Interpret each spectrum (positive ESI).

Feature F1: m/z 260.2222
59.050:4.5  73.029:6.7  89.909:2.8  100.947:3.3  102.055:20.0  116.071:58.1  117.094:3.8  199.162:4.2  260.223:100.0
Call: Likely CCCCCCCCCCNC(C(=O)O)C(C)O or a close isomer (C14H29NO3, [M+H]+). Estimated probability 0.72. Retention time: 267 s.
Possible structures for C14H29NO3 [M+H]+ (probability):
CCCCCCCCCCNC(C(=O)O)C(C)O, p=41%
CCCCCCCCC(C)NC(C(=O)O)C(C)O, p=4%
something else, p=55%

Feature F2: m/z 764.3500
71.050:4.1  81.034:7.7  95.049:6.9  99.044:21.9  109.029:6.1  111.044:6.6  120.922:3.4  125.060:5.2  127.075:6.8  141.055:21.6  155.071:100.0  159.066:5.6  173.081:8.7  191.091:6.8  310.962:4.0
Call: By mass alone: 155.071 C8H11O3+, 141.055 C7H9O3+, 99.044 C5H7O2+, 95.049 C6H7O+, 81.034 C5H5O+. No formula scored well. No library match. Retention time: 268 s.

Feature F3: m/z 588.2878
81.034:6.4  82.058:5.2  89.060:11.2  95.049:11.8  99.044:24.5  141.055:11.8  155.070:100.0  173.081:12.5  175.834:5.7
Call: Ranked ion formulas (unconfirmed): C24H46NO15+, score 0.68. The first would be C24H42O15 as [M+NH4]+. If C24H46NO15+: main product ions: 173.081 C8H13O4+, 155.070 C8H11O3+, 141.055 C7H9O3+, 99.044 C5H7O2+. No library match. Retention time: 265 s.

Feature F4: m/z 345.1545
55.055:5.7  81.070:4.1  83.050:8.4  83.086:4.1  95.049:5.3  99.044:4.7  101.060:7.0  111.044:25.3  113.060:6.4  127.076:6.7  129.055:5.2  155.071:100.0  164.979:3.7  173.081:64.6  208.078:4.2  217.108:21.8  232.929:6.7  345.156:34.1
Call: Peaks explained: 173.081 C8H13O4+, 155.071 C8H11O3+. Ion formula probably C16H25O8+. Estimated probability 0.67. Retention time: 258 s.

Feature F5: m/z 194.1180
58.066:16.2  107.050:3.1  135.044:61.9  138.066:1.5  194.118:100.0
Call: Precursor loses C3H9N to 135.044. [M]+ of C11H16NO2; best candidate, uncertain: (4-carboxyphenyl)methyl-trimethylazanium, C[N+](C)(C)Cc1ccc(C(=O)O)cc1. Estimated probability 0.58. Retention time: 252 s.
Possible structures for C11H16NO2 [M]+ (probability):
(4-carboxyphenyl)methyl-trimethylazanium, C[N+](C)(C)Cc1ccc(C(=O)O)cc1, p=58%
(3-carboxyphenyl)methyl-trimethylazanium, C[N+](C)(C)Cc1cccc(C(=O)O)c1, p=6%
something else, p=36%

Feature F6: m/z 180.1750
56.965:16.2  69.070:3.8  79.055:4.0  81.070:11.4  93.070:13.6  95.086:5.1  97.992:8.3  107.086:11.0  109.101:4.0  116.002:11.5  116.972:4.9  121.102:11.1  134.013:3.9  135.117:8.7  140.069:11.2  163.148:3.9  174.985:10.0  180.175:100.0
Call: Precursor loses NH3 to 163.148, C2H7N to 135.117, C3H9N to 121.102. Fragments: 121.102 C9H13+, 107.086 C8H11+, 93.070 C7H9+, 81.070 C6H9+. Composition C12H22N+; not identified further. Possibly formed in the source. Estimated probability 1.00. Retention time: 260 s.

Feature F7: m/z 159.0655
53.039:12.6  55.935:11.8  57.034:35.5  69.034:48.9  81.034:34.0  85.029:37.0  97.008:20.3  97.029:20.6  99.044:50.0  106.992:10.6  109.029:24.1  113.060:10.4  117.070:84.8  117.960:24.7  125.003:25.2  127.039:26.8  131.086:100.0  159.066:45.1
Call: Precursor loses CH4O to 127.039, CH2O2 to 113.060, C2H4O2 to 99.044. Fragments: 127.039 C6H7O3+, 99.044 C5H7O2+, 85.029 C4H5O2+, 81.034 C5H5O+, 69.034 C4H5O+, 57.034 C3H5O+. Composition C7H11O4+; not identified further. Estimated probability 0.91. Retention time: 264 s.

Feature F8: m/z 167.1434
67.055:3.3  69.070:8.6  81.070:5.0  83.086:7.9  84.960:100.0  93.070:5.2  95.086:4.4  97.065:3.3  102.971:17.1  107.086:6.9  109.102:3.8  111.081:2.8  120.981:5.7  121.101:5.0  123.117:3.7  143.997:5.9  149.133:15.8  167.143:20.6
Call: Precursor loses H2O to 149.133. Assigned ions: 149.133 C11H17+, 83.086 C6H11+, 69.070 C5H9+. Composition C11H19O+; not identified further. Some main peaks are unassigned, so the spectrum may be mixed. Retention time: 254 s.

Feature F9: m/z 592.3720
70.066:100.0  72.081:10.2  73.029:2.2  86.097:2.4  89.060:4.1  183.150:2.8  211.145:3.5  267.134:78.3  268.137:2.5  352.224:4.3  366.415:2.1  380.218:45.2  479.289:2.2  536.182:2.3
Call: By mass alone: 72.081 C4H10N+, 70.066 C4H8N+. Possible markers: 70.066 (proline immonium). No formula scored well. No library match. Retention time: 257 s.

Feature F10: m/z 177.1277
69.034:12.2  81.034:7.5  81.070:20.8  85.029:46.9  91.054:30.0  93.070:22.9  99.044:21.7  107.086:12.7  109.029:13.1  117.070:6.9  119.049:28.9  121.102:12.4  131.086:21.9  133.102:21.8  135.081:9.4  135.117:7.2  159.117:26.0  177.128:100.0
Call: Precursor loses H2O to 159.117, C2H2O to 135.117, C3H6 to 135.081, C2H6O to 131.086. Composition C12H17O+; not identified further. Estimated probability 1.00. Retention time: 262 s.

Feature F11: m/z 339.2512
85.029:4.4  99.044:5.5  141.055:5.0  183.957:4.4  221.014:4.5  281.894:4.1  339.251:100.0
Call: Fragment formulas: 99.044 C5H7O2+, 85.029 C4H5O2+. Likely formula C18H36O4 ([M+Na]+, ion C18H36NaO4+). Retention time: 267 s.

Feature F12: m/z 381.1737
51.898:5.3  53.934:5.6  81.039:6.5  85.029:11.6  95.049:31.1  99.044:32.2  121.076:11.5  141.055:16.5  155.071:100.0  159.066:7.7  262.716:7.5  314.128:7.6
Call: Likely formula C16H28O10 ([M+H]+, ion C16H29O10+). Estimated probability 0.86. Retention time: 253 s.

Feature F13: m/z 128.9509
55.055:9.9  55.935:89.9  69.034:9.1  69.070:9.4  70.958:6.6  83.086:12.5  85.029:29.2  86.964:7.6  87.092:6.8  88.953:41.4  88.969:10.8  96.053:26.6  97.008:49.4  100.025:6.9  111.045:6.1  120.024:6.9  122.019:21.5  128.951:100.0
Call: Likely inorganic or metal-containing ion. This scan alone may not settle the call. Estimated probability 0.78. Retention time: 254 s.

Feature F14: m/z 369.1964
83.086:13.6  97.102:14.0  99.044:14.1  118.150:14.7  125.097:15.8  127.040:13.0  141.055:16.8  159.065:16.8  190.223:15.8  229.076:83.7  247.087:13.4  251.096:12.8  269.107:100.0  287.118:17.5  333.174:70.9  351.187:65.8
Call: Precursor loses H2O to 351.187. By mass alone: 141.055 C7H9O3+, 125.097 C8H13O+, 99.044 C5H7O2+, 97.102 C7H13+, 83.086 C6H11+. Ranked ion formulas (unconfirmed): C17H29N4O3S+, score 0.35; C16H35O5P2+, score 0.16. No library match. Retention time: 264 s.

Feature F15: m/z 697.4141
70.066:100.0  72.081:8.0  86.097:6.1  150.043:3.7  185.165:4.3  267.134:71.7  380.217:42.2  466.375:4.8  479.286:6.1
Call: By mass alone: 86.097 C5H12N+, 72.081 C4H10N+, 70.066 C4H8N+. Possible markers: 70.066 (proline immonium). No formula scored well. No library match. Retention time: 256 s.

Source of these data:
Organism or sample type: Homo sapiens
MS platform: Q Exactive
Extract: 80% methanol
Material: saliva
Time: 16:00 h
Study: SEED - Saliva Dataset
Repository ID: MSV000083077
